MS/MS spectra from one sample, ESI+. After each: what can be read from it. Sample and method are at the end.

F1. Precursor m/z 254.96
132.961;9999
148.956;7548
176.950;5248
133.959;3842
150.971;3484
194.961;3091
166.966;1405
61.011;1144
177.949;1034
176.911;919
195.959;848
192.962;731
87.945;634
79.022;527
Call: Likely metal adduct ion. RT 0.9 min.

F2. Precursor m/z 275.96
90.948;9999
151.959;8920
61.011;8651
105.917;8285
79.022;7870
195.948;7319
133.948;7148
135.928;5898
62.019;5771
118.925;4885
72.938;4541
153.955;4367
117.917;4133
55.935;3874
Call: Likely inorganic or metal-containing ion. RT 0.9 min.

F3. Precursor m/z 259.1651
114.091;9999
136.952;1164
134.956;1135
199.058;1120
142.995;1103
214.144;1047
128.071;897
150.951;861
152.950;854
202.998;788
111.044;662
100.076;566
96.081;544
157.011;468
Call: Low-mass fragments fit 96.081 C6H10N+. RT 1.2 min.

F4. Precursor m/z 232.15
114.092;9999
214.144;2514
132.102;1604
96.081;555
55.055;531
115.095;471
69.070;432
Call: Low-mass fragments fit 96.081 C6H10N+, 55.055 C4H7+. RT 1.4 min.

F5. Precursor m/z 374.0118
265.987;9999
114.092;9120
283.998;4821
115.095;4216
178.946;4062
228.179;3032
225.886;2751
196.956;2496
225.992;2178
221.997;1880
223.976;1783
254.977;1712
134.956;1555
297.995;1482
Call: Unknown. RT 1.5 min.

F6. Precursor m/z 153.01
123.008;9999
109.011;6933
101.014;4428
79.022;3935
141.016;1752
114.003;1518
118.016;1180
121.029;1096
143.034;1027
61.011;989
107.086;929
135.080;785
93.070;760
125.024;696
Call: No annotation. RT 1.7 min.

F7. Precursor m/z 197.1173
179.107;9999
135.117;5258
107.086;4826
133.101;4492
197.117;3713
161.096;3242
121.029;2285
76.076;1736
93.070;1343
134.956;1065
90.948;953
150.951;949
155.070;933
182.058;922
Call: Low-mass fragments fit 107.086 C8H11+, 93.070 C7H9+, 76.076 C3H10NO+. RT 2.1 min.

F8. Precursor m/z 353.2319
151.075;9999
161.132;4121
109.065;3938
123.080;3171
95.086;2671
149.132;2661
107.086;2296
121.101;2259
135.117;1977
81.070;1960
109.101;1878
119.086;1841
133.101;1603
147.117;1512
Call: Low-mass fragments fit 119.086 C9H11+, 109.101 C8H13+, 107.086 C8H11+, 95.086 C7H11+, 81.070 C6H9+. RT 2.6 min.

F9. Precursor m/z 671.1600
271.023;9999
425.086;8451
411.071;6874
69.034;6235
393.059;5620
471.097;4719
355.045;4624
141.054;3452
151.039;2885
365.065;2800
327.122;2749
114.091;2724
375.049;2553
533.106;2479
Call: No confident match or formula. RT 2.7 min.

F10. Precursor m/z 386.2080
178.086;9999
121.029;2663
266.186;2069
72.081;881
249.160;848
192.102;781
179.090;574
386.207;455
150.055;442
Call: Low-mass fragments fit 72.081 C4H10N+. RT 2.7 min.

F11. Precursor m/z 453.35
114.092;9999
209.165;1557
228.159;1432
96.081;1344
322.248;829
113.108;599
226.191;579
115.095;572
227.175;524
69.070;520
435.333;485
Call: Low-mass fragments fit 113.108 C6H13N2+, 96.081 C6H10N+, 69.070 C5H9+. RT 2.7 min.

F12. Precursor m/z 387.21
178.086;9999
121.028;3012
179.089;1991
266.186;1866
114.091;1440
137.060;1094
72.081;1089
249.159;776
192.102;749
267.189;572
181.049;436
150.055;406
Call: Likely formula C21H27N3O4 ([M+H]+, ion C21H28N3O4+). What was isolated is the M+1 isotope of that ion. RT 2.8 min.

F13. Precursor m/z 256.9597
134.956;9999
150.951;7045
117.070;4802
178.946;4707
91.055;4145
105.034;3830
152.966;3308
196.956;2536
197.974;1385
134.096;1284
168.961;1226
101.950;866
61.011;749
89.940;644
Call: Likely inorganic or metal-containing ion. RT 2.8 min.

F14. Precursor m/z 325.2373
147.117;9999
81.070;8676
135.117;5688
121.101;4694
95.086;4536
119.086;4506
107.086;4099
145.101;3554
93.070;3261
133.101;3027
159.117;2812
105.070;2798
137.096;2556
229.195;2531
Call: Low-mass fragments fit 119.086 C9H11+, 107.086 C8H11+, 105.070 C8H9+, 95.086 C7H11+, 93.070 C7H9+, 81.070 C6H9+. RT 2.9 min.

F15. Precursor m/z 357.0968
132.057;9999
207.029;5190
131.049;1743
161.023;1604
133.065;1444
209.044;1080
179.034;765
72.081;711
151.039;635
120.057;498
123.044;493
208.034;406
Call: Low-mass fragments fit 72.081 C4H10N+. RT 2.9 min.

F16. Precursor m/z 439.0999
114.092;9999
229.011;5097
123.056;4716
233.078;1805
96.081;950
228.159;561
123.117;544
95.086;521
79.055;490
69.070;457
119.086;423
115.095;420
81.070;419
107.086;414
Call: Low-mass fragments fit 96.081 C6H10N+, 95.086 C7H11+. RT 2.9 min.

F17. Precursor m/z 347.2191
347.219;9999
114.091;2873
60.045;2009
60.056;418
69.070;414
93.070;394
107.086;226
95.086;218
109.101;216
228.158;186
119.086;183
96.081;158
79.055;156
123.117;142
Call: Low-mass fragments fit 119.086 C9H11+, 109.101 C8H13+, 107.086 C8H11+, 96.081 C6H10N+, 95.086 C7H11+, 93.070 C7H9+, 79.055 C6H7+, 69.070 C5H9+, 60.045 C2H6NO+. RT 2.9 min.

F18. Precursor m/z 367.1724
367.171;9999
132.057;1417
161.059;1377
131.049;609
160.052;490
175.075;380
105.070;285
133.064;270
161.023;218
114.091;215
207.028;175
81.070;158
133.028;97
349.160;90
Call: Low-mass fragments fit 105.070 C8H9+, 81.070 C6H9+. RT 2.9 min.

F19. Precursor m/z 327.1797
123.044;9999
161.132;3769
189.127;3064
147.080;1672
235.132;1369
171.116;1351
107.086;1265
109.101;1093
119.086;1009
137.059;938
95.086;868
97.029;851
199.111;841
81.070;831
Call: Low-mass fragments fit 119.086 C9H11+, 109.101 C8H13+, 107.086 C8H11+, 95.086 C7H11+, 81.070 C6H9+. RT 2.9 min.

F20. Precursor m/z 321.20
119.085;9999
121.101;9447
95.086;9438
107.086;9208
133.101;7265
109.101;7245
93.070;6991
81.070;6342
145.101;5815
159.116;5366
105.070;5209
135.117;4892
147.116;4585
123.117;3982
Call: Low-mass fragments fit 119.085 C9H11+, 109.101 C8H13+, 107.086 C8H11+, 105.070 C8H9+, 95.086 C7H11+, 93.070 C7H9+, 81.070 C6H9+. RT 2.9 min.

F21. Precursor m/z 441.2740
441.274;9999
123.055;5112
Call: Not annotated. RT 2.9 min.

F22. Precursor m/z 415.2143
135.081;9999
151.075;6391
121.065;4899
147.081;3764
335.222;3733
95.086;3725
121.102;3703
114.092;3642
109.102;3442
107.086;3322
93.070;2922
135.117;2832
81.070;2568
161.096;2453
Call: Low-mass fragments fit 109.102 C8H13+, 107.086 C8H11+, 95.086 C7H11+, 93.070 C7H9+, 81.070 C6H9+. RT 2.9 min.

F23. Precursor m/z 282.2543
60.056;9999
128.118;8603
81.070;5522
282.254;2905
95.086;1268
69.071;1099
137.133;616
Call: Low-mass fragments fit 137.133 C10H17+, 95.086 C7H11+, 81.070 C6H9+, 69.071 C5H9+. RT 2.9 min.

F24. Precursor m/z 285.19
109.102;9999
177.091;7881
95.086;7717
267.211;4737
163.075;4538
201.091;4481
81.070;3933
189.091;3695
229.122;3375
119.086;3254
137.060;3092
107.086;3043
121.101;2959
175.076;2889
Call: Low-mass fragments fit 109.102 C8H13+, 107.086 C8H11+, 95.086 C7H11+, 81.070 C6H9+. RT 3.0 min.

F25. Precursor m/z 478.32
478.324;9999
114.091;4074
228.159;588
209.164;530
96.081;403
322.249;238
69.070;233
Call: Low-mass fragments fit 96.081 C6H10N+, 69.070 C5H9+. RT 3.1 min.

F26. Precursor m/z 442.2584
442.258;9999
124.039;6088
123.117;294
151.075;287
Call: Not annotated. RT 3.1 min.

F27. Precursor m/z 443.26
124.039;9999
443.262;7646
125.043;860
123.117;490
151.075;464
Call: Best ion formula, uncertain: C26H36NO5+. What was isolated is the M+1 isotope of that ion. RT 3.1 min.

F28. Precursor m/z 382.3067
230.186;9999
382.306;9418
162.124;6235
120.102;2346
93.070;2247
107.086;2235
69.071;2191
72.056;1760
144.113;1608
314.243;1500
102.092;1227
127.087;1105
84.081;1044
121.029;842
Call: Low-mass fragments fit 162.124 C6H16N3O2+, 144.113 C6H14N3O+, 120.102 C5H14NO2+, 107.086 C8H11+, 93.070 C7H9+, 84.081 C5H10N+, 69.071 C5H9+. RT 3.1 min.

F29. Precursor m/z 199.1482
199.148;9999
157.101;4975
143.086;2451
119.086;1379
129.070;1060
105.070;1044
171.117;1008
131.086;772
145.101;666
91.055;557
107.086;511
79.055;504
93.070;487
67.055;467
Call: Low-mass fragments fit 157.101 C12H13+, 143.086 C11H11+, 131.086 C10H11+, 129.070 C10H9+, 119.086 C9H11+, 107.086 C8H11+, 105.070 C8H9+, 93.070 C7H9+, 91.055 C7H7+, 79.055 C6H7+, 67.055 C5H7+. RT 3.1 min.

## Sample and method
Organism: Euphorbiaceae
MS platform: Q-Exactive Plus
Preparation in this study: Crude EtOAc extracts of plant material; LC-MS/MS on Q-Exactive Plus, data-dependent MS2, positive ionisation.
Run details: extract: ethyl acetate; material: plant crude extract; setting: New Caledonia; method: Q-Exactive Plus, ddMS2, positive mode
Title: New Caledonian Euphorbiaceae part2
Repository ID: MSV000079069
